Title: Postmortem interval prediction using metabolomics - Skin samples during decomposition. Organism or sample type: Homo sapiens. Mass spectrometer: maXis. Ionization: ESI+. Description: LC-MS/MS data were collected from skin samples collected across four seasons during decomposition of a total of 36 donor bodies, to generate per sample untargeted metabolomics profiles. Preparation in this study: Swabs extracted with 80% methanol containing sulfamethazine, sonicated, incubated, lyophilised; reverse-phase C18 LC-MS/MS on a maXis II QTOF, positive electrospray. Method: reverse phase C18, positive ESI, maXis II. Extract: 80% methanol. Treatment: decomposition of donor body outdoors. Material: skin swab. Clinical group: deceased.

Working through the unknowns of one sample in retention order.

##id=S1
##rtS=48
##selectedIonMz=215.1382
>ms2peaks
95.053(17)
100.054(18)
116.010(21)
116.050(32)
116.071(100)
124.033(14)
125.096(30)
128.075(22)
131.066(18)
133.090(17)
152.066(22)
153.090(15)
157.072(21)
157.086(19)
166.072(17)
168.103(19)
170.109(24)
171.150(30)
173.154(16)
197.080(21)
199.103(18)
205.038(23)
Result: Best ion formula, uncertain: C10H19N2O3+. This ion alone may not settle the call.

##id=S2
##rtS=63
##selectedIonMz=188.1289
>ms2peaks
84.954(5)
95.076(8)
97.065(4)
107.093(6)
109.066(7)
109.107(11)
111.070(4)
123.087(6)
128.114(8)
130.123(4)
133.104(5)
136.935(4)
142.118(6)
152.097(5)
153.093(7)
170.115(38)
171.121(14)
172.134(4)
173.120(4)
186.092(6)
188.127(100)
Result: Best ion formula, uncertain: C9H18NO3+. A better scan would help confirm this.

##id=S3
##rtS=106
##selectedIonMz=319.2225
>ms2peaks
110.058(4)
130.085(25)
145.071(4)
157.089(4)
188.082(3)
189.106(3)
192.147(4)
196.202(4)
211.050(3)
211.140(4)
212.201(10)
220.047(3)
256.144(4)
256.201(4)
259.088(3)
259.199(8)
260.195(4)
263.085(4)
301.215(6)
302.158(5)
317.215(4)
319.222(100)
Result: Precursor loses H2O to 301.215. Formula: undetermined. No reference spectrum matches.

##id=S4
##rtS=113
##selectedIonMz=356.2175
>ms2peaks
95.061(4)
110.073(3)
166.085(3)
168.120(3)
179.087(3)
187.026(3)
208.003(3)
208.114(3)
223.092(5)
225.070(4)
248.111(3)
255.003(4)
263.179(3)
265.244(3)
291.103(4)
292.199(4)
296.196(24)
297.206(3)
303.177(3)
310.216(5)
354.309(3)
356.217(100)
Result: Precursor loses CH2O2 to 310.216, C2H4O2 to 296.196. By mass alone: 95.061 C5H7N2+. Candidate ion formulas, none certain: C17H30N3O5+, score 0.23. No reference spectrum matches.

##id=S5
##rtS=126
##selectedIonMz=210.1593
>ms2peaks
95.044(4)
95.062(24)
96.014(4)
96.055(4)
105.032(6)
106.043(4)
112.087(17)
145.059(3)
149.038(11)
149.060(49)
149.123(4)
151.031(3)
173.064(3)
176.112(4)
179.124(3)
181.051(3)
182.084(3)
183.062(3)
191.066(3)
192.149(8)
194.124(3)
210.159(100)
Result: Best ion formula, uncertain: C11H20N3O+.

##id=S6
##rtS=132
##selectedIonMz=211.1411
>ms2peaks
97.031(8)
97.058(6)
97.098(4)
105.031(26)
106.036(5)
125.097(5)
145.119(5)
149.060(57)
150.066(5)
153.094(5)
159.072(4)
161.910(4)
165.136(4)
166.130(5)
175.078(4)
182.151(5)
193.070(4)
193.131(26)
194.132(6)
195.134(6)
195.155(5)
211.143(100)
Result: Best ion formula, uncertain: C11H19N2O2+. A better scan would help confirm this.

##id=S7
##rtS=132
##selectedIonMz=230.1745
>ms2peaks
95.051(7)
114.060(4)
132.095(4)
133.084(5)
133.107(4)
141.095(6)
151.112(6) C10H15O+
154.121(15) C9H16NO+
167.120(4)
170.144(8)
172.041(7)
172.134(100) C9H18NO2+
185.136(5)
186.154(4)
187.110(5)
196.133(13) C11H18NO2+
211.112(5)
211.151(8)
212.170(10)
213.117(5)
214.137(10)
230.176(87) C12H24NO3+ (precursor)
Result: Ion C12H24NO3+, likely [M+H]+ of C12H23NO3; structure open.

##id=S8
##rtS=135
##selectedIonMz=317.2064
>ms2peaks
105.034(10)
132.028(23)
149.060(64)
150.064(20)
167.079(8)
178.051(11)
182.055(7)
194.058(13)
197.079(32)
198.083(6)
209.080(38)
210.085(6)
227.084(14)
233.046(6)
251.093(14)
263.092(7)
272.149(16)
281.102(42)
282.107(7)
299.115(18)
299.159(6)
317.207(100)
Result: Precursor loses C2H7N to 272.149. Formula: undetermined. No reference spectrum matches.

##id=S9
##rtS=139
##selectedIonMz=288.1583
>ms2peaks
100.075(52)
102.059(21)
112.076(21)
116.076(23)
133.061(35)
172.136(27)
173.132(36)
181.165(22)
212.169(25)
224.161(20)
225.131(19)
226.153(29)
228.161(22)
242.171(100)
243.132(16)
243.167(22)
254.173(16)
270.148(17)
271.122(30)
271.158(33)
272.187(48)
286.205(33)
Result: Precursor loses H2O to 270.148, H2S to 254.173. Formula: undetermined. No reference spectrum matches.

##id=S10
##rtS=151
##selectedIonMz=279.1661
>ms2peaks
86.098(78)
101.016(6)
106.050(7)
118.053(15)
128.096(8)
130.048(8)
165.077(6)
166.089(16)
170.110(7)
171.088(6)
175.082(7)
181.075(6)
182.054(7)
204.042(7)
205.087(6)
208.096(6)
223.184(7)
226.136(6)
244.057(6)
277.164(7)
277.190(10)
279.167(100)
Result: By mass alone: 106.050 C3H8NO3+, 86.098 C5H12N+. Formula: undetermined. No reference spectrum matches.

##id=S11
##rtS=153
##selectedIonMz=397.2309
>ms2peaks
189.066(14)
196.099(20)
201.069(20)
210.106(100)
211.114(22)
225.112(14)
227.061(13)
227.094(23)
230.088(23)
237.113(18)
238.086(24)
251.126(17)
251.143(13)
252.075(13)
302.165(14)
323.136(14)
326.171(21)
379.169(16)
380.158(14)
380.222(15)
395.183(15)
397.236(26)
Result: Formula: undetermined. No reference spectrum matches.

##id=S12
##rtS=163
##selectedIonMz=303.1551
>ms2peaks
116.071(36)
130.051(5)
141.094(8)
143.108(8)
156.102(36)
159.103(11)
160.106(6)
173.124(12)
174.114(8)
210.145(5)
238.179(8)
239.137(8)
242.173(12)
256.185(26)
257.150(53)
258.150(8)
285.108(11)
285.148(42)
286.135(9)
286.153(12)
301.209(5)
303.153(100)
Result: Precursor loses CH2O2 to 257.150, C5H7NO3 to 174.114. By mass alone: 116.071 C5H10NO2+. Candidate ion formulas, none certain: C10H25N4NaO3P+, score 0.08. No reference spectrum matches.

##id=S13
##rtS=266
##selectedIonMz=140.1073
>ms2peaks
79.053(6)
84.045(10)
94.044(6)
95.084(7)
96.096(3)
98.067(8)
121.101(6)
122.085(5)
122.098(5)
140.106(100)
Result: Best ion formula, uncertain: C8H14NO+.

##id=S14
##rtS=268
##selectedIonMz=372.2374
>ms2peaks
88.040(30) C3H6NO2+
99.081(13) C6H11O+
156.135(28)
182.123(16)
189.115(17)
200.130(17) C10H18NO3+
202.144(91) C10H20NO3+
203.147(15)
228.157(11) C12H22NO3+
241.101(15)
274.155(14)
326.229(14) C18H32NO4+
352.245(18)
353.273(27)
354.184(15)
354.227(100) C19H32NO5+
355.233(39)
356.226(17)
370.198(14)
370.259(23)
370.308(12)
372.234(45) C19H34NO6+ (precursor)
Result: Best ion formula, uncertain: C19H34NO6+.

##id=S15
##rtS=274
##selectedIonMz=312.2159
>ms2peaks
88.111(7) C5H14N+
95.084(4)
107.089(5)
137.096(3)
139.114(6)
161.092(4)
163.112(3)
179.108(7) C11H15O2+
189.082(4)
195.129(4)
248.205(3)
257.187(4)
266.208(6)
275.199(16)
276.207(6)
277.212(6)
293.165(4)
293.209(22)
294.204(100) C17H28NO3+
295.206(22)
296.190(4)
312.215(27) C17H30NO4+ (precursor)
Result: Best ion formula, uncertain: C17H30NO4+.

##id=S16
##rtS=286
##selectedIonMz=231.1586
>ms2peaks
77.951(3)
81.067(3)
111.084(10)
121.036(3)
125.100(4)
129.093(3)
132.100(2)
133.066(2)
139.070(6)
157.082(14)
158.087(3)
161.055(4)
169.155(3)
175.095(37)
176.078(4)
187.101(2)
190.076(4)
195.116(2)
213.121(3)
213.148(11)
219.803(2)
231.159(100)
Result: Best ion formula, uncertain: C12H23O4+.

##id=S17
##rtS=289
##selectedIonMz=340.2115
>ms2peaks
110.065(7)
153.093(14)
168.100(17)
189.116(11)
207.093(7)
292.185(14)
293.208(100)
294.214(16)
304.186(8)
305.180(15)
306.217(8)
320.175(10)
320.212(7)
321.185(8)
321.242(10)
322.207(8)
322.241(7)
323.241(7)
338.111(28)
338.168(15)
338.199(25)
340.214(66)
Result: Best ion formula, uncertain: C18H30NO5+. The call may need more than this one scan. Some main peaks are unassigned, so the spectrum may be mixed.

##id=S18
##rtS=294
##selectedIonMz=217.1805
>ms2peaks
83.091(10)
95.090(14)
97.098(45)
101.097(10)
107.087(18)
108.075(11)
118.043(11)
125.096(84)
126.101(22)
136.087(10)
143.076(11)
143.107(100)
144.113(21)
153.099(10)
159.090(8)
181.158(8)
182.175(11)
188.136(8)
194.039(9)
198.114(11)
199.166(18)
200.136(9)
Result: Best ion formula, uncertain: C12H25O3+. Some main peaks are unassigned, so the spectrum may be mixed.

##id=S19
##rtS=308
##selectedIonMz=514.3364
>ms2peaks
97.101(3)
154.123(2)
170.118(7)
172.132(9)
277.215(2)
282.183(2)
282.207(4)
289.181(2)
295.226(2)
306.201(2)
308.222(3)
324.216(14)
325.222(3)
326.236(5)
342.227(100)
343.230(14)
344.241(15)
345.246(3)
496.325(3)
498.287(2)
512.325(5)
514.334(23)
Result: Formula: undetermined. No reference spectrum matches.

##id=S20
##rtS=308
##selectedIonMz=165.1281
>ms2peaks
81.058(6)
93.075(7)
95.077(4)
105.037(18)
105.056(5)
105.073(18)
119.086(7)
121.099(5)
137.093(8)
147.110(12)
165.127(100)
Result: Precursor loses C2H6O to 119.086. By mass alone: 119.086 C9H11+. Formula: undetermined. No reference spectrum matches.

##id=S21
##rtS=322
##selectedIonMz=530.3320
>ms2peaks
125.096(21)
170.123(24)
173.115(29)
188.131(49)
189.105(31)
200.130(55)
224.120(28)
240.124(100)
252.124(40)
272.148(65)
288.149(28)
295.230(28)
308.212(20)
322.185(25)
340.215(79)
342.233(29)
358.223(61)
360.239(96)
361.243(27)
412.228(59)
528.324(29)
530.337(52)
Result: Formula: undetermined. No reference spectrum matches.

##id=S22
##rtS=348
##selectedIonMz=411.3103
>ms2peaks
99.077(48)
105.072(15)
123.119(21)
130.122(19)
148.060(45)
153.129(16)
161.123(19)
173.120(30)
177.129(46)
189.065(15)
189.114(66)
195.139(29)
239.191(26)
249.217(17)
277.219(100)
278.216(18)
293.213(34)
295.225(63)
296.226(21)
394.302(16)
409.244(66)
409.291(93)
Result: Best ion formula, uncertain: C24H43O5+.
